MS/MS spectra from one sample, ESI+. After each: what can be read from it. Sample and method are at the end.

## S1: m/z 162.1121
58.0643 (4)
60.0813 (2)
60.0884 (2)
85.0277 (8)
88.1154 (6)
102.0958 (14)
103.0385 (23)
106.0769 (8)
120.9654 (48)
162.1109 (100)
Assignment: Neutral losses: C3H9N to 103.0385. Fragments with one fitting formula: 103.0385 C4H7O3+, 60.0813 C3H10N+, 58.0643 C3H8N+. Observed at 22 s.

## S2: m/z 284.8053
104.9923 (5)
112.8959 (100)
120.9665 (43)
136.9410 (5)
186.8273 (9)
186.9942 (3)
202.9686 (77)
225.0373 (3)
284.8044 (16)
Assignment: Likely inorganic or metal-containing ion. Observed at 22 s.

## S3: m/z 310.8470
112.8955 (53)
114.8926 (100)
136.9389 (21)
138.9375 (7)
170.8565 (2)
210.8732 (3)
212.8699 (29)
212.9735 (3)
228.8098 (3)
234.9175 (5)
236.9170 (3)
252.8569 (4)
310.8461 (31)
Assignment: Likely inorganic or metal-containing ion. Observed at 23 s.

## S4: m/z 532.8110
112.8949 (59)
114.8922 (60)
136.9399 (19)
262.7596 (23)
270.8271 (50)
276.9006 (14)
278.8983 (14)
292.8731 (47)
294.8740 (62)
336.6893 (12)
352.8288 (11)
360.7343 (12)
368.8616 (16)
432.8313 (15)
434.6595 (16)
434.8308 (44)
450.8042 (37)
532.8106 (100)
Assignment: Likely inorganic or metal-containing ion. Observed at 24 s.

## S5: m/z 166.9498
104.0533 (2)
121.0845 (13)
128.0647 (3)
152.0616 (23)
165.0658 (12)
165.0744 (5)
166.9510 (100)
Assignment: Tentative composition C5HClNaO3+. This scan alone may not settle the call. Observed at 25 s.

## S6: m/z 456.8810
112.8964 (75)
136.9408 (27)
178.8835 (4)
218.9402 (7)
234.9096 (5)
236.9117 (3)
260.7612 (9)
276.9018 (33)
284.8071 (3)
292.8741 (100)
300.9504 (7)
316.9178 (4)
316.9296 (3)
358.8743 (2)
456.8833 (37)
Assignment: Likely inorganic or metal-containing ion. Observed at 25 s.

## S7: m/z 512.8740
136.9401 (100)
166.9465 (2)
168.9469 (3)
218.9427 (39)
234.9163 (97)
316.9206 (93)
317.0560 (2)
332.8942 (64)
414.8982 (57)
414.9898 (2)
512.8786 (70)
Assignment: Likely inorganic or metal-containing ion. Observed at 26 s.

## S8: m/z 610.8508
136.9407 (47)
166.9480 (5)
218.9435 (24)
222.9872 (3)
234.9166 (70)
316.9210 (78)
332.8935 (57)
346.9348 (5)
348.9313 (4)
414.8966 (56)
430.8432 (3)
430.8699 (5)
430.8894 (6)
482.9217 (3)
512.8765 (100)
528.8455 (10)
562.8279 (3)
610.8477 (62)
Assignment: Likely inorganic or metal-containing ion. Observed at 27 s.

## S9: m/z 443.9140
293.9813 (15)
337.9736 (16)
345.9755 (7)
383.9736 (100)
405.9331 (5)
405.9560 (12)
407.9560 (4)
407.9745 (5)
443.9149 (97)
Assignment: Likely inorganic or metal-containing ion. Observed at 29 s.

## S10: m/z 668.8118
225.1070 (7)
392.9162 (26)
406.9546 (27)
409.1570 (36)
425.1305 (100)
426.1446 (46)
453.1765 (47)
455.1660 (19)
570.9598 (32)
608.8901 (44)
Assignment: Likely inorganic or metal-containing ion. This scan alone may not settle the call. Observed at 29 s.

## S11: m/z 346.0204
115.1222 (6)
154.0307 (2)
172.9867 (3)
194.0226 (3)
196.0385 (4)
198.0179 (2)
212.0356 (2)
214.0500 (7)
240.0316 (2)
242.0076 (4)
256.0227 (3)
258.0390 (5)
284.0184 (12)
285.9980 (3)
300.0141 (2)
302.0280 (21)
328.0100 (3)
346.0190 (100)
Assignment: Likely metal adduct ion. Observed at 31 s.

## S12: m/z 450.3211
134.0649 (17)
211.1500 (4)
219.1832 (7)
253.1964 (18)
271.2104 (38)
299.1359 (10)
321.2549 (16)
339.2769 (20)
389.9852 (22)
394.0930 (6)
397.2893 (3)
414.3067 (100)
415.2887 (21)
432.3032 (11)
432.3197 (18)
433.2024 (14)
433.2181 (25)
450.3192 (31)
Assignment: The ion is C26H44NO5+. Observed at 31 s.

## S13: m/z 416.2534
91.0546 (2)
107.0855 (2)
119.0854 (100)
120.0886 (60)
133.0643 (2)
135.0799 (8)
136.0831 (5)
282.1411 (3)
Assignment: Fragments with one fitting formula: 119.0854 C9H11+. Candidate ion formulas, none certain: C23H34N3O4+ (88% of fragment height). Observed at 41 s.

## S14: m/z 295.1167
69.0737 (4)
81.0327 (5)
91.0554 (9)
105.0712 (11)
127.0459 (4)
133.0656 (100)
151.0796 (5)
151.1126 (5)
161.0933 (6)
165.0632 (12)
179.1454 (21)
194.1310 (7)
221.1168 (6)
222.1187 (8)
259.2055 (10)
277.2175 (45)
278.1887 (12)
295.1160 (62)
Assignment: The ion is C15H19O6+. This scan alone may not settle the call. Observed at 45 s.

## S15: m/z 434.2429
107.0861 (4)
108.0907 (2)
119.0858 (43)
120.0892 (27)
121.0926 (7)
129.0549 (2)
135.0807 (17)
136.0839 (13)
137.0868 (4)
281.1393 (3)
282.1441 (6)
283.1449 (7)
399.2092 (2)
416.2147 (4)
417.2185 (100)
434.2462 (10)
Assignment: Neutral losses: NH3 to 417.2185. Fragments with one fitting formula: 119.0858 C9H11+. Observed at 46 s.

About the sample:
Run type: pooled QC
Method: positive mode
Dataset: Metabolomics Workbench ST000699 - GNPS - Human vitreous amino acid & lipid analysis
Accession: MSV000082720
